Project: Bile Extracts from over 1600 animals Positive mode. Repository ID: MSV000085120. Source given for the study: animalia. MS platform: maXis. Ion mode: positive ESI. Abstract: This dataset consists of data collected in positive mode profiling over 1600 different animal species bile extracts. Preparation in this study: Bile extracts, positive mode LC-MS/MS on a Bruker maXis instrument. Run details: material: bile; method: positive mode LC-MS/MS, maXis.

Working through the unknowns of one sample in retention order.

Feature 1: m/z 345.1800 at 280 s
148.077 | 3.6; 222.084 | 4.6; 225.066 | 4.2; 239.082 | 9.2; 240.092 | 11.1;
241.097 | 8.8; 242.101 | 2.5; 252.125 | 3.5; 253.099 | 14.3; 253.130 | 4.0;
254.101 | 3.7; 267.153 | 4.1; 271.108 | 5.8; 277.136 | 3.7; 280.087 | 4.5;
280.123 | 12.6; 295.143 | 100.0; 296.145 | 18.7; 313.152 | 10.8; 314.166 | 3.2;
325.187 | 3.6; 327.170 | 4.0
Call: Ion C19H25N2O4+, likely [M+H]+ of C19H24N2O4; structure open.
Peak assignments: 313.152: C18H21N2O3+ (loss of CH4O); 295.143: C18H19N2O2+ (loss of CH6O2); 271.108: C15H15N2O3+ (loss of C4H10O); 241.097: C14H13N2O2+

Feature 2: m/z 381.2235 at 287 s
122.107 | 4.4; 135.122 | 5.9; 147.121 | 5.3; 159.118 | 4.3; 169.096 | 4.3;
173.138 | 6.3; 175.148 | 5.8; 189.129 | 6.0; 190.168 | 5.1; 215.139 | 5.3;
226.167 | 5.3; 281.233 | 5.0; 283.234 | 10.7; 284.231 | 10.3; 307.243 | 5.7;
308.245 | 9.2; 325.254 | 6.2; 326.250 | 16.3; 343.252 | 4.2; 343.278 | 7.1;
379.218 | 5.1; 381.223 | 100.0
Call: Unknown.

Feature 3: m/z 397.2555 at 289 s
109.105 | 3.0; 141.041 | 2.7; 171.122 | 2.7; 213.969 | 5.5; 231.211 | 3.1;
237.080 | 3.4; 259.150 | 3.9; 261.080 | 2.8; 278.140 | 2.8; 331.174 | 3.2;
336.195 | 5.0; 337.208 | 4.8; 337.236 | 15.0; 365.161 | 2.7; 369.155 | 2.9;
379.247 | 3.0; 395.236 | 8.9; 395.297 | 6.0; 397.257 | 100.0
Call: Precursor loses H2O to 379.247, C2H4O2 to 337.236.
